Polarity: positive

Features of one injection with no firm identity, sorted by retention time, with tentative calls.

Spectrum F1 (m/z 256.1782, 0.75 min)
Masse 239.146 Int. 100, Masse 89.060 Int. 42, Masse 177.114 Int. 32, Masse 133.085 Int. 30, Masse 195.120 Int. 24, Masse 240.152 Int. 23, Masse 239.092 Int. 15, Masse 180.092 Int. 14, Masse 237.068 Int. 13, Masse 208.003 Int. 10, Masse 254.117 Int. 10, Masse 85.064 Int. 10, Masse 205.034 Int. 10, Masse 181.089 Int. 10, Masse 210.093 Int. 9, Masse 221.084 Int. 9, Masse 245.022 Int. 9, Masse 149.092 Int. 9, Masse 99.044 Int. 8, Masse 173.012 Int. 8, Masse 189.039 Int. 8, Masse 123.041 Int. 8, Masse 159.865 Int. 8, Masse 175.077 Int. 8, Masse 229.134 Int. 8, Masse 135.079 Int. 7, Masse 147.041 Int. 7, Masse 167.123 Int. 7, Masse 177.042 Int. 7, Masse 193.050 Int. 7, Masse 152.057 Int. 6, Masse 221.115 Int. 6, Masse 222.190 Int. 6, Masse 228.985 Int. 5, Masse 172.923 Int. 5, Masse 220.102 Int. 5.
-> No formula scored well. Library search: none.

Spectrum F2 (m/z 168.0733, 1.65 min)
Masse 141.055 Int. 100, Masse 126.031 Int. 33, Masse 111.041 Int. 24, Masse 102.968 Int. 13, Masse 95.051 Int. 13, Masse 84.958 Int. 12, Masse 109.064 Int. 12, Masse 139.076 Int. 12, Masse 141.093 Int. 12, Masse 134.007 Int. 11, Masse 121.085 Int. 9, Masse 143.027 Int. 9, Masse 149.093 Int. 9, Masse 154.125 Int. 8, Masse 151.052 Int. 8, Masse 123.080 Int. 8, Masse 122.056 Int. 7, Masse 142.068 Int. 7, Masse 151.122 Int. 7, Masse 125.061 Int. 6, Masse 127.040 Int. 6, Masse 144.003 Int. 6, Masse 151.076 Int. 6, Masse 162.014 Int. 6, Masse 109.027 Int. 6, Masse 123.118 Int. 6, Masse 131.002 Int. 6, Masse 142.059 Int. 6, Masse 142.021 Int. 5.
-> Tentative composition C9H11O3+. What was isolated is the M+1 isotope of that ion. (p = 0.74)

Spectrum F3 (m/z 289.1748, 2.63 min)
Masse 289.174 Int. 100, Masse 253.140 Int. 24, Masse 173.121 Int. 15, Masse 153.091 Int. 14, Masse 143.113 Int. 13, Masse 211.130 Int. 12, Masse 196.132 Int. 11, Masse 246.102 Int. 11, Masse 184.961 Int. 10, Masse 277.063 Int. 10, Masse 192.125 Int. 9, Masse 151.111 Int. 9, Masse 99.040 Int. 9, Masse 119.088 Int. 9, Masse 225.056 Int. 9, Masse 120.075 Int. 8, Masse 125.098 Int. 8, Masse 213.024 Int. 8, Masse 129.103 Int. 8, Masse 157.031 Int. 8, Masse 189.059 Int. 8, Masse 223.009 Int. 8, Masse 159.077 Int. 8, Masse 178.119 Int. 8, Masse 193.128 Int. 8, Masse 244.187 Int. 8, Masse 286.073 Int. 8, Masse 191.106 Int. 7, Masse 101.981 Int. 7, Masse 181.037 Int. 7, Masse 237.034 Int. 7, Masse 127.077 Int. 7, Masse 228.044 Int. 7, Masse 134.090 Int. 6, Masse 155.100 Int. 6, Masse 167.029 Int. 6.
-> Fragments with one fitting formula: 153.091 C9H13O2+, 151.111 C10H15O+. No formula scored well. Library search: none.

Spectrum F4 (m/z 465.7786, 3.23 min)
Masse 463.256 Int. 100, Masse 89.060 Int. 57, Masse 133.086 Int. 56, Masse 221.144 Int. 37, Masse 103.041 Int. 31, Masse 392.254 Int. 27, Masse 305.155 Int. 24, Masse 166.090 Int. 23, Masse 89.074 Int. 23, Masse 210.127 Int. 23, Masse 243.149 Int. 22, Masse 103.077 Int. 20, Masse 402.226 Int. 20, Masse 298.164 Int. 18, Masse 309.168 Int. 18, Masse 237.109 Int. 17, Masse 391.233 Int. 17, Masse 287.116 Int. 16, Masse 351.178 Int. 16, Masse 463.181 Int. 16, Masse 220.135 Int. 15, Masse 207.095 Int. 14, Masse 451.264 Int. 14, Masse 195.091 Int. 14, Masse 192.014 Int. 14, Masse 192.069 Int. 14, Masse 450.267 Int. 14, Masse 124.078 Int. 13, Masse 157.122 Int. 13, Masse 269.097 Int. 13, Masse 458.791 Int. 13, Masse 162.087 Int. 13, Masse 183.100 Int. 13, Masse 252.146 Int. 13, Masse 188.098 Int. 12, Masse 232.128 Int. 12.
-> Fragments with one fitting formula: 157.122 C9H17O2+, 133.086 C6H13O3+, 89.060 C4H9O2+. No formula scored well. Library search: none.

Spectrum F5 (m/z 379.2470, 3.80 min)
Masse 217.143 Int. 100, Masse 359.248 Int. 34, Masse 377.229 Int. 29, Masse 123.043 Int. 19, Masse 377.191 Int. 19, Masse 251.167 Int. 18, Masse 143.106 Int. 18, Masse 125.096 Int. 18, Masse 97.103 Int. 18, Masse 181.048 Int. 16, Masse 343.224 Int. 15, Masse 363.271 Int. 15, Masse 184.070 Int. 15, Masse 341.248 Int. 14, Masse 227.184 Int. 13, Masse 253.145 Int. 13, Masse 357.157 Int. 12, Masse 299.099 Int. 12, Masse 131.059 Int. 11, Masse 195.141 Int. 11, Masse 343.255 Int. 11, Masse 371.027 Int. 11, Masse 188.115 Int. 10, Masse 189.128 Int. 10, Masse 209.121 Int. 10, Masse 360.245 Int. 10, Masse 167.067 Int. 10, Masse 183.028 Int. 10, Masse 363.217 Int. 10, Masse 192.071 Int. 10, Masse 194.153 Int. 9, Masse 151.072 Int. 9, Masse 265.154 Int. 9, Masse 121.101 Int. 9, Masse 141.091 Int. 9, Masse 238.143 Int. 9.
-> Fragments with one fitting formula: 143.106 C8H15O2+, 141.091 C8H13O2+, 125.096 C8H13O+, 121.101 C9H13+. No formula scored well. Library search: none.

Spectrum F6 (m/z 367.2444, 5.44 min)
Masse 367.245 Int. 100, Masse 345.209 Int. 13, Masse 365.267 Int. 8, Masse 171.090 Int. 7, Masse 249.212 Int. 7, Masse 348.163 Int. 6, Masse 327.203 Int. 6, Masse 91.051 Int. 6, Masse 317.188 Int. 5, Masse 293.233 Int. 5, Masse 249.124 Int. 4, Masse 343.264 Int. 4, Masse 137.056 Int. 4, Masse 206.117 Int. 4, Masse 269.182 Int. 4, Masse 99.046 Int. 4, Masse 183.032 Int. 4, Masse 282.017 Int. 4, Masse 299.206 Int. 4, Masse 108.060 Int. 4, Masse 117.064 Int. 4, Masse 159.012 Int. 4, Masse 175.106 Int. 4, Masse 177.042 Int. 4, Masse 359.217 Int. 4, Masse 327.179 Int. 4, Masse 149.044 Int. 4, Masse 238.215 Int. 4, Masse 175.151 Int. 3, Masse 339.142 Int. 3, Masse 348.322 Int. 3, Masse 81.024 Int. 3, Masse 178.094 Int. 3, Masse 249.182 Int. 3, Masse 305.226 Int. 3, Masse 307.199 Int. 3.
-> Fragments with one fitting formula: 149.044 C5H9O5+. No formula scored well. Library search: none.

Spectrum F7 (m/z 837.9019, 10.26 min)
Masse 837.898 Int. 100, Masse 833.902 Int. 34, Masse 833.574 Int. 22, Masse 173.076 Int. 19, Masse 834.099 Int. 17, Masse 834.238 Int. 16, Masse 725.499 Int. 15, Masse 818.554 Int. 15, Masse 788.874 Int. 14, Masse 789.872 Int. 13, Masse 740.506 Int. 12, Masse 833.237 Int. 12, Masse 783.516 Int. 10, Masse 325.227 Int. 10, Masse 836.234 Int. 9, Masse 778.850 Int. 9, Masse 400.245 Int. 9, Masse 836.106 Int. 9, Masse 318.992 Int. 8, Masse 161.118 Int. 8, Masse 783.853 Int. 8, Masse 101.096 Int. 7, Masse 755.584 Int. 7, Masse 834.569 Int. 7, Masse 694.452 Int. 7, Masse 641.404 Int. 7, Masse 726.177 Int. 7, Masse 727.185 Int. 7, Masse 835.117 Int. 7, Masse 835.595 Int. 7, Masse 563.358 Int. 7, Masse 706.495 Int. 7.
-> Fragments with one fitting formula: 161.118 C8H17O3+, 101.096 C6H13O+. No formula scored well. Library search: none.

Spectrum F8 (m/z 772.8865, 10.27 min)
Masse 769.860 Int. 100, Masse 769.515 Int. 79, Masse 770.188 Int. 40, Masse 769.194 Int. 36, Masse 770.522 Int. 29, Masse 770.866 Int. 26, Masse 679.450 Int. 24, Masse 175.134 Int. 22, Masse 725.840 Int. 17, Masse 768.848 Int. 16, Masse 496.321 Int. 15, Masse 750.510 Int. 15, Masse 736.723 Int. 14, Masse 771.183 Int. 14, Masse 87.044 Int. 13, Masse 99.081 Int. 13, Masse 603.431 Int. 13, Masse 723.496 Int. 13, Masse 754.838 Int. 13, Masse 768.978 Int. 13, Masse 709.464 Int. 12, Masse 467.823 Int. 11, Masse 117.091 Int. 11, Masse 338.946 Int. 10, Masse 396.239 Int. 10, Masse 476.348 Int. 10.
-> Fragments with one fitting formula: 117.091 C6H13O2+, 99.081 C6H11O+, 87.044 C4H7O2+. No formula scored well. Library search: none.
